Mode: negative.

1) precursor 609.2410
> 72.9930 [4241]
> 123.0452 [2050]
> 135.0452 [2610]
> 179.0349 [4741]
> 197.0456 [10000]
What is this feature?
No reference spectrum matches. Candidate ion formulas, none certain: C26H41O16- (92% of fragment height). Under C26H41O16-: assigned ions: 197.0456 C9H9O5-, 179.0349 C9H7O4-, 135.0452 C8H7O2-, 123.0452 C7H7O2-, 72.9930 C2HO3-. CE 27.5.

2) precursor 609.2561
> 59.0137 [560] C2H3O2-
> 71.0138 [630] C3H3O2-
> 149.0240 [630] C8H5O3-
> 164.0484 [1990] C9H8O3-•
> 190.0276 [1090] C10H6O4-•
> 191.0348 [600] C10H7O4-
> 205.0508 [2749] C11H9O4-
> 206.0582 [710] C11H10O4-•
> 221.0827 [1450] C12H13O4-
> 223.0617 [3311] C11H11O5-
> 223.1342 [1520] C13H19O3-
> 237.0766 [570] C12H13O5-
> 265.0718 [1910] C13H13O6-
> 609.2551 [10000] C30H41O13- precursor
Identity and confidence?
Tentative composition C30H41O13-. Estimated probability 0.84. CE 27.5.

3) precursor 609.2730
> 432.2327 [4099] C31H30NO-
> 447.2562 [10000]
> 474.2434 [4060] C33H32NO2-
> 489.2675 [2600] C32H33N4O-
> 491.2456 [1400]
> 533.2563 [2720] C33H33N4O3-
> 535.2333 [1630] C32H31N4O4-
> 565.2840 [2759] C34H37N4O4-
What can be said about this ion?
Tentative composition C35H37N4O6-. Estimated probability 0.51. CE 27.5.

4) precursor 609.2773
> 59.0138 [4050] C2H3O2-
> 71.0138 [2360] C3H3O2-
> 72.9931 [410] C2HO3-
> 73.0294 [430] C3H5O2-
> 85.0294 [720] C4H5O2-
> 89.0244 [3569] C3H5O3-
> 99.0086 [370] C4H3O3-
> 101.0244 [2720] C4H5O3-
> 113.0244 [1510] C5H5O3-
> 119.0349 [1541] C4H7O4-
> 161.0455 [870] C6H9O5-
> 315.1815 [990] C16H27O6-
> 447.2177 [560]
> 609.2778 [10000] C27H45O15- precursor
Which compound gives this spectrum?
Likely formula C27H46O15 ([M-H]-, ion C27H45O15-). Estimated probability 0.84. CE 27.5.

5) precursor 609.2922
> 59.0137 [260] C2H3O2-
> 71.0139 [220] C3H3O2-
> 85.0294 [240] C4H5O2-
> 97.0293 [340] C5H5O2-
> 101.0244 [510] C4H5O3-
> 113.0244 [260] C5H5O3-
> 115.0400 [1210] C5H7O3-
> 305.2126 [880] C19H29O3-
> 331.1922 [570] C20H27O4-
> 349.2021 [150] C20H29O5-
> 467.2659 [880] C25H39O8-
> 493.2458 [740] C26H37O9-
> 511.2555 [3459] C26H39O10-
> 609.2927 [10000] C31H45O12- precursor
Identity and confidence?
Tentative composition C31H45O12-. Estimated probability 0.89. CE 27.5.

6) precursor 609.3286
> 59.0138 [510] C2H3O2-
> 71.0137 [500] C3H3O2-
> 97.0293 [500] C5H5O2-
> 139.0405 [730] C7H7O3-
> 249.1861 [10000] C16H25O2-
> 293.2125 [1720] C18H29O3-
> 315.1947 [610]
> 359.1351 [580] C16H23O9-
> 361.2396 [490] C22H33O4-
> 389.2343 [430] C23H33O5-
> 609.3287 [2209] C32H49O11- precursor
What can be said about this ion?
Tentative composition C32H49O11-. Estimated probability 0.64. CE 27.5.

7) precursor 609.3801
> 133.0294 [1851] C8H5O2-
> 135.0454 [700] C8H7O2-
> 177.0193 [580] C9H5O4-
> 179.0350 [720] C9H7O4-
> 203.0353 [1541] C11H7O4-
> 266.0589 [690] C16H10O4-•
> 267.0661 [670] C16H11O4-
> 293.0467 [480] C17H9O5-
> 431.3172 [6802] C27H43O4-
> 455.3177 [3779] C29H43O4-
> 485.3280 [1260] C30H45O5-
> 563.3391 [1379] C35H47O6-
> 579.3695 [620] C36H51O6-
> 609.3808 [10000] C37H53O7- precursor
Best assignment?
Tentative composition C37H53O7-. Estimated probability 0.60. CE 27.5.

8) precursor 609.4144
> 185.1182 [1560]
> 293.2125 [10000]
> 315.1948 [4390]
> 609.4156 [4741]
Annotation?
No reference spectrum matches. Candidate ion formulas, none certain: C31H62O9P- (93% of fragment height). Under C31H62O9P-: assigned ions: 315.1948 C13H32O6P-, 293.2125 C18H29O3-, 185.1182 C10H17O3-. CE 27.5.

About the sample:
Source given for the study: Coptis chinensis
Mass spectrometer: Q Exactive
Dataset: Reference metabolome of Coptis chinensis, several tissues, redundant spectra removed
